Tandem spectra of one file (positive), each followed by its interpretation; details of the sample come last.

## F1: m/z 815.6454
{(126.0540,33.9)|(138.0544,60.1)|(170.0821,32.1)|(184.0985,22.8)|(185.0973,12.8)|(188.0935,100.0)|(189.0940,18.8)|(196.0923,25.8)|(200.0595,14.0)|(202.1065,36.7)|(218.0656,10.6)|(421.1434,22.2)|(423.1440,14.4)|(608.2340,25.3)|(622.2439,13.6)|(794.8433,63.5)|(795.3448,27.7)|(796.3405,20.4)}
Small ions: 138.0544 C7H8NO2+, 126.0540 C6H8NO2+. Elutes at 2.5 min.

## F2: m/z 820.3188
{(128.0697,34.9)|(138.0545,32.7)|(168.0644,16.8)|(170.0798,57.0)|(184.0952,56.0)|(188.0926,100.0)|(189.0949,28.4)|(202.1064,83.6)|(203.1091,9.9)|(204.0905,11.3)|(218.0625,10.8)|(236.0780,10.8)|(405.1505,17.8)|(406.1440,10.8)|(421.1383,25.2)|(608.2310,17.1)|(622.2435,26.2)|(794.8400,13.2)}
Small ions: 168.0644 C8H10NO3+, 138.0545 C7H8NO2+, 128.0697 C6H10NO2+. Elutes at 2.6 min.

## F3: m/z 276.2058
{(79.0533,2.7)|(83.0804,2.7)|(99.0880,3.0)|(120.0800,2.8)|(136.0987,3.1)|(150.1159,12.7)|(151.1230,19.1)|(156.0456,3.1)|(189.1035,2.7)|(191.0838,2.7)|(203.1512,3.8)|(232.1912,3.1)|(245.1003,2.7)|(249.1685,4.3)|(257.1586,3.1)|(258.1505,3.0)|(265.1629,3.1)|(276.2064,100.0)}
Small ions: 120.0800 C8H10N+. Elutes at 3.0 min.

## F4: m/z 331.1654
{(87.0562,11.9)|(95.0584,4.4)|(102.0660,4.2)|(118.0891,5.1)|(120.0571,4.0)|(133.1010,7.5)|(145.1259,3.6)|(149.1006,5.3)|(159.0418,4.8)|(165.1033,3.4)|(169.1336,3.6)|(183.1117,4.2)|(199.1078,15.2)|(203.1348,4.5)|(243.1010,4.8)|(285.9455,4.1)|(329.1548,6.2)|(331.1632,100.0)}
Small ions: 133.1010 C10H13+, 102.0660 C3H8N3O+. Elutes at 3.4 min.

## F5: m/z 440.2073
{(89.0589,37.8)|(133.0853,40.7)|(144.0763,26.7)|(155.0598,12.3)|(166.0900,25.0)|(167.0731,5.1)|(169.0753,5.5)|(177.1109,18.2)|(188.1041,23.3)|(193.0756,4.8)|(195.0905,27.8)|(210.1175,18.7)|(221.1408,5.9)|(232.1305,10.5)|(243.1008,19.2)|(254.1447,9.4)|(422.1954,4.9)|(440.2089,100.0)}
Precursor loses H2O to 422.1954. Small ions: 144.0763 C5H10N3O2+, 133.0853 C6H13O3+, 89.0589 C4H9O2+. Commonly read as 133.0853 (polyethylene glycol unit), 89.0589 (polyethylene glycol unit), though other structures fit. Elutes at 3.5 min.

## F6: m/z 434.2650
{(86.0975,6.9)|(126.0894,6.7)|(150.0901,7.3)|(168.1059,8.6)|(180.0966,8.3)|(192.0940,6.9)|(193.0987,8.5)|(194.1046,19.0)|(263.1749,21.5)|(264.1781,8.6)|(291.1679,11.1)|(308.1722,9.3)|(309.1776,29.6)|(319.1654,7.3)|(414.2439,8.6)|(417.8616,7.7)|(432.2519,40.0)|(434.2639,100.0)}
Ion formula C23H36N3O5+; adduct and structure open. A better scan would help confirm this. Elutes at 3.8 min.

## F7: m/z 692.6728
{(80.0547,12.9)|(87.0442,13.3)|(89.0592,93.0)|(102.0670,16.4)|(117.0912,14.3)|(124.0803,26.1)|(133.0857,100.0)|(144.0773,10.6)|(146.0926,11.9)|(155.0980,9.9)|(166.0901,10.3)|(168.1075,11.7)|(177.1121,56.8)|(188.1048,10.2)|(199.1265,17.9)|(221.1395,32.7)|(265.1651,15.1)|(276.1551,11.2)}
Small ions: 133.0857 C6H13O3+, 89.0592 C4H9O2+, 87.0442 C4H7O2+. Commonly read as 133.0857 (polyethylene glycol unit), 89.0592 (polyethylene glycol unit), though other structures fit. Elutes at 4.4 min.

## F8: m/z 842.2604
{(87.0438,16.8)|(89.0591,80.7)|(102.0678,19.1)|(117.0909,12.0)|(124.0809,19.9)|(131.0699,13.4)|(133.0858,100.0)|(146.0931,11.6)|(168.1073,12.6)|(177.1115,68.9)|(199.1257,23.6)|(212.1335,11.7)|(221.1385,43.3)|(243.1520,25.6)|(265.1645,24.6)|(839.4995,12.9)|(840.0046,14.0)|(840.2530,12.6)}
Small ions: 133.0858 C6H13O3+, 131.0699 C6H11O3+, 117.0909 C6H13O2+, 89.0591 C4H9O2+, 87.0438 C4H7O2+. Commonly read as 133.0858 (polyethylene glycol unit), 89.0591 (polyethylene glycol unit), though other structures fit. Elutes at 4.5 min.

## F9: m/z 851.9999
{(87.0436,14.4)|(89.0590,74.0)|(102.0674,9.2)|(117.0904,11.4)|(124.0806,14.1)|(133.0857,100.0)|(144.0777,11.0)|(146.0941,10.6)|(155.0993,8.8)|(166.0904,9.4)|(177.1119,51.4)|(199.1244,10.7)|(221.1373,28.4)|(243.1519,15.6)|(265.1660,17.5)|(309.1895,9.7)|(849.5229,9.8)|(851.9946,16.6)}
Small ions: 133.0857 C6H13O3+, 117.0904 C6H13O2+, 89.0590 C4H9O2+, 87.0436 C4H7O2+. Commonly read as 133.0857 (polyethylene glycol unit), 89.0590 (polyethylene glycol unit), though other structures fit. Elutes at 4.5 min.

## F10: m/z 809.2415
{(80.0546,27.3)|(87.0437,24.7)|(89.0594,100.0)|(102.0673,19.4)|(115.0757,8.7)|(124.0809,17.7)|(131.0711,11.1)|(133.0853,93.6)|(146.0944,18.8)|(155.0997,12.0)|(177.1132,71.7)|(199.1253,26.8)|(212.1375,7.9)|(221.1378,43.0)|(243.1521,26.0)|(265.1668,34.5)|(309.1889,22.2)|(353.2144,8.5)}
Small ions: 133.0853 C6H13O3+, 89.0594 C4H9O2+, 87.0437 C4H7O2+. Commonly read as 133.0853 (polyethylene glycol unit), 89.0594 (polyethylene glycol unit), though other structures fit. Elutes at 4.5 min.

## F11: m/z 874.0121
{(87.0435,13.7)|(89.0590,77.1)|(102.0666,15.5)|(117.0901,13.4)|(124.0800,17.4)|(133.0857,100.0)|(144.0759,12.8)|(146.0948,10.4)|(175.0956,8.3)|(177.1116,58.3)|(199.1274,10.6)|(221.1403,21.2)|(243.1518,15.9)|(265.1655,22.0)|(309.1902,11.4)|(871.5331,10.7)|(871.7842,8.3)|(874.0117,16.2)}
Small ions: 144.0759 C5H10N3O2+, 133.0857 C6H13O3+, 117.0901 C6H13O2+, 89.0590 C4H9O2+, 87.0435 C4H7O2+. Commonly read as 133.0857 (polyethylene glycol unit), 89.0590 (polyethylene glycol unit), though other structures fit. Elutes at 4.5 min.

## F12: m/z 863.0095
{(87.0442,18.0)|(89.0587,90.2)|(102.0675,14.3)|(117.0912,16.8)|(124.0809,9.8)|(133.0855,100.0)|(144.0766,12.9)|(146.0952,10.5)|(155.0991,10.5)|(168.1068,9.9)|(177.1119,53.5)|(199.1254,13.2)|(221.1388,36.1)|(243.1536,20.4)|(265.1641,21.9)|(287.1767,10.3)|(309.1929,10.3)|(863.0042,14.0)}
Small ions: 144.0766 C5H10N3O2+, 133.0855 C6H13O3+, 87.0442 C4H7O2+. Commonly read as 133.0855 (polyethylene glycol unit), though other structures fit. Elutes at 4.5 min.

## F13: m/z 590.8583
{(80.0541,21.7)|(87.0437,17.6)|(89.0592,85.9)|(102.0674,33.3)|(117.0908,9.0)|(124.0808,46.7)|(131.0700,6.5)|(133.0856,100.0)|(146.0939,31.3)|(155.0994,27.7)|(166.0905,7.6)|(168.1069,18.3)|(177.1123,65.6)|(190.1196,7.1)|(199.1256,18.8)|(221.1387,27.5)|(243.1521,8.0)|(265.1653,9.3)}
Small ions: 133.0856 C6H13O3+, 131.0700 C6H11O3+, 117.0908 C6H13O2+, 89.0592 C4H9O2+, 87.0437 C4H7O2+. Commonly read as 133.0856 (polyethylene glycol unit), 89.0592 (polyethylene glycol unit), though other structures fit. Elutes at 4.5 min.

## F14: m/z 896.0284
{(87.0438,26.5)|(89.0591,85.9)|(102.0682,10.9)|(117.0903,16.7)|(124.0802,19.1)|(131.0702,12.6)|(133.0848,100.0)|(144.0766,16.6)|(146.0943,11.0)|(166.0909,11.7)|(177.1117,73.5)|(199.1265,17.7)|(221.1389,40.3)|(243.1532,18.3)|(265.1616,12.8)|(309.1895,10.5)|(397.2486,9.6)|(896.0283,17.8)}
Small ions: 144.0766 C5H10N3O2+, 131.0702 C6H11O3+, 117.0903 C6H13O2+, 89.0591 C4H9O2+, 87.0438 C4H7O2+. Commonly read as 89.0591 (polyethylene glycol unit), though other structures fit. Elutes at 4.5 min.

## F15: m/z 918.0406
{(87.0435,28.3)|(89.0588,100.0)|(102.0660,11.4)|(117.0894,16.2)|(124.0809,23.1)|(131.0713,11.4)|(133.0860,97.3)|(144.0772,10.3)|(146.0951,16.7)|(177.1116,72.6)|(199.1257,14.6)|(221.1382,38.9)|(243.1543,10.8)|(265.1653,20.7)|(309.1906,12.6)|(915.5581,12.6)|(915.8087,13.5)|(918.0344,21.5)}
Small ions: 102.0660 C3H8N3O+, 87.0435 C4H7O2+. Elutes at 4.6 min.

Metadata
Organism: Homo sapiens
Acquired on: maXis impact HD
Preparation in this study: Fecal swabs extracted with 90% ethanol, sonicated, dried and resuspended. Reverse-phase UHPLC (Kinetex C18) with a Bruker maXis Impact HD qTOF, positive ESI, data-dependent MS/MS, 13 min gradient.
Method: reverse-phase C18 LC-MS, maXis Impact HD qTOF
Material: stool (fecal swab)
Extract: 90% ethanol-water
Dataset: American Gut Phase 1 - Metabolomics
